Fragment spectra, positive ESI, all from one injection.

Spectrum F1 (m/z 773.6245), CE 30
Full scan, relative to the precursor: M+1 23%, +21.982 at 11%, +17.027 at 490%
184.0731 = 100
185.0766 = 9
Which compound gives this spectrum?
Likely the lipid PC O-36:2 (C44H86NO7P, [M+H]+). The selected precursor is its M+1 isotope peak. Confidence 0.90. Eluted at 15.2 min.

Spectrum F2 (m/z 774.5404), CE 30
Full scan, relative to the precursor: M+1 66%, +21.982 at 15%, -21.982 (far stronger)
97.0652 = 5 C6H9O+
120.9663 = 12
164.0081 = 26 C2H8NNaO4P+
184.0731 = 100
185.0766 = 17
307.2997 = 6 C21H39O+
463.2233 = 11
633.5225 = 23
731.4962 = 35 C41H73NaO7P+ loss of C2H5N
774.5486 = 8 C43H78NNaO7P+ precursor
Identity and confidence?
Tentative composition C43H78NNaO7P+. Likely class: Glycerophospholipids. Another ion of the same compound would help confirm this. Confidence 0.86. Eluted at 15.2 min.

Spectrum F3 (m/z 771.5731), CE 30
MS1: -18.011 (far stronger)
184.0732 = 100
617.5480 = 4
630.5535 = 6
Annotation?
Composition C43H81NO8P+; not identified further. Likely class: Glycerophospholipids. The selected precursor is its M+1 isotope peak. Confidence 0.98. Eluted at 15.2 min.

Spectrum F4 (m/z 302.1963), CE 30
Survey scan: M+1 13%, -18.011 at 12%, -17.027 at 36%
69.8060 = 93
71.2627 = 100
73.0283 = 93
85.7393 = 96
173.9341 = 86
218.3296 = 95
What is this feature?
Tentative composition C15H28NO5+. A better scan would help confirm this. Some main peaks are unassigned, so the spectrum may be mixed. Eluted at 15.2 min.

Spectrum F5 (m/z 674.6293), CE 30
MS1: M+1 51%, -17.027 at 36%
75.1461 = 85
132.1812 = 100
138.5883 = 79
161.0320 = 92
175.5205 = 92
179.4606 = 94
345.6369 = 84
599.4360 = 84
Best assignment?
Tentative composition C40H84NO6+. Another ion of the same compound would help confirm this. Some main peaks are unassigned, so the spectrum may be mixed. Eluted at 15.2 min.

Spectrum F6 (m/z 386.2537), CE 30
88.1118 = 100 C5H14N+
97.0648 = 22 C6H9O+
140.8788 = 13
What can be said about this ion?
Tentative composition C20H36NO6+. A better scan would help confirm this. Confidence 0.74. The spectrum may be mixed. Eluted at 15.2 min.

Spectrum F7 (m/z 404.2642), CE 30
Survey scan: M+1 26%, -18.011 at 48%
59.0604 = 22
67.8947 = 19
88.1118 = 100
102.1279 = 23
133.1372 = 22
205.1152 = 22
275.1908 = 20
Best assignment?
Small ions: 102.1279 C6H16N+, 88.1118 C5H14N+, 59.0604 C2H7N2+. Eluted at 15.2 min.

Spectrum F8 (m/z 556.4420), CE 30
89.0598 = 100 C4H9O2+
133.0858 = 73 C6H13O3+
133.6152 = 22
177.1122 = 39 C8H17O4+
205.3035 = 21
Annotation?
Tentatively Octaethylene glycol monododecyl ether, CCCCCCCCCCCCOCCOCCOCCOCCOCCOCCOCCOCCO or a related isomer (C28H58O9, [M+NH4]+). Likely class: Organooxygen compounds. Confidence 0.53. The spectrum may be mixed. Eluted at 15.2 min.
Ranked candidates for C28H58O9 [M+NH4]+: Octaethylene glycol monododecyl ether, CCCCCCCCCCCCOCCOCCOCCOCCOCCOCCOCCOCCO 45% | something else 55%

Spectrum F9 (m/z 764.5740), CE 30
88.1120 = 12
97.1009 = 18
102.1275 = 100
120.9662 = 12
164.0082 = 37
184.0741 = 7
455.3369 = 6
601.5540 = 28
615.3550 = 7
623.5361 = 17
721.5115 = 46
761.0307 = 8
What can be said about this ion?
Small ions: 102.1275 C6H16N+, 97.1009 C7H13+, 88.1120 C5H14N+. The spectrum may be mixed. Eluted at 15.2 min.

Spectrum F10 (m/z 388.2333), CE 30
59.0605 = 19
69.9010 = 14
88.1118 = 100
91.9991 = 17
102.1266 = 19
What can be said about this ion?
Small ions: 88.1118 C5H14N+, 59.0605 C2H7N2+. The spectrum may be mixed. Eluted at 15.2 min.

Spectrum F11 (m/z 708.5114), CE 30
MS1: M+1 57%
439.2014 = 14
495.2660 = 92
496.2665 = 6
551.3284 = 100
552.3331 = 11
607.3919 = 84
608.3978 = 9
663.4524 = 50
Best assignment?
Mass differences fit C2H7N to 663.4524. Tentative formulas, best first: C44H71NO4P+, score 0.37. Eluted at 15.2 min.

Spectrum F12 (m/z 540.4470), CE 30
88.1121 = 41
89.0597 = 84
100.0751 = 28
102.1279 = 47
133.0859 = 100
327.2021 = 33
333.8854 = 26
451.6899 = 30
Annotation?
Tentative composition C28H62NO8+. Confidence 0.57. The spectrum may be mixed. Eluted at 15.2 min.

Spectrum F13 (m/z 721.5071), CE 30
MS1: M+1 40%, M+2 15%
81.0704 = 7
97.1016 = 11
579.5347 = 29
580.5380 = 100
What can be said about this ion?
Tentative composition C44H70N2O4P+. Another ion of the same compound would help confirm this. Eluted at 15.2 min.

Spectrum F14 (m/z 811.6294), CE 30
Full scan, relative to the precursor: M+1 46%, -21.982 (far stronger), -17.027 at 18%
86.0963 = 16 C5H12N+
146.9820 = 11 C2H5NaO4P+
628.5635 = 100
629.5700 = 10
752.5555 = 83 C41H80NNaO7P+ loss of C3H9N
753.5526 = 8 C40H79N2NaO7P+ loss of C4H10
811.6321 = 17 C44H89N2NaO7P+ precursor
Which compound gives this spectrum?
Likely the lipid SM 39:1;O3 (C44H89N2O7P, [M+Na]+). Confidence 0.80. Eluted at 15.2 min.

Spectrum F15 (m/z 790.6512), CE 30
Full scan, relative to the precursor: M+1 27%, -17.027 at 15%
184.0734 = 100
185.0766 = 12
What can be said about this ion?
Likely the lipid PC O-36:2 (C44H86NO7P, [M+NH4]+). The selected precursor is its M+1 isotope peak. Confidence 0.73. Eluted at 15.2 min.

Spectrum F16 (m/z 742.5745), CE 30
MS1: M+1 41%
81.0698 = 5 C6H9+
83.0854 = 12 C6H11+
97.1010 = 13 C7H13+
109.1009 = 5 C8H13+
111.1170 = 5 C8H15+
265.2522 = 13 C18H33O+
308.2943 = 6 C20H38NO+
339.2883 = 4 C21H39O3+
603.5355 = 100 C39H71O4+
604.5379 = 10
Identity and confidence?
Tentative composition C42H81NO7P+. Confidence 0.75. Eluted at 15.2 min.

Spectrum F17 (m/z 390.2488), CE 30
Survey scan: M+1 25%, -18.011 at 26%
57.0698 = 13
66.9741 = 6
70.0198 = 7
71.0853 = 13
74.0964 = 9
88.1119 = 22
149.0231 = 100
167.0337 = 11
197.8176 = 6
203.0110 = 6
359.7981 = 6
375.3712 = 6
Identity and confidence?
Small ions: 88.1119 C5H14N+, 74.0964 C4H12N+, 71.0853 C5H11+, 57.0698 C4H9+. Eluted at 15.2 min.

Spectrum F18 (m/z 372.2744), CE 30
51.9688 = 23
58.0610 = 25
88.1120 = 100 C5H14N+
102.1277 = 39 C6H16N+
249.1525 = 24
Best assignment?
Tentative composition C20H38NO5+. Confidence 0.71. The spectrum may be mixed. Eluted at 15.2 min.

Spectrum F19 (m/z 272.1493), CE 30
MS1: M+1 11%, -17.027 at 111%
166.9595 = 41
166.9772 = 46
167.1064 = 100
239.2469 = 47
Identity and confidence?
Tentative composition C13H22NO5+. Another ion of the same compound would help confirm this. Some main peaks are unassigned, so the spectrum may be mixed. Eluted at 15.2 min.

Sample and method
Sample origin: Caenorhabditis elegans
Mass spectrometer: Thermo Orbitrap ID-X Tribrid
Medium: NGM plates with OP50, 51 mM NaCl
Material: whole worms (day 1 adults)
Genotype: osm-8(dr170) mutant
Time: day 1 adult
Method: positive mode lipidomics, C18
Run details: sample source: C.Elegans tissue
Study: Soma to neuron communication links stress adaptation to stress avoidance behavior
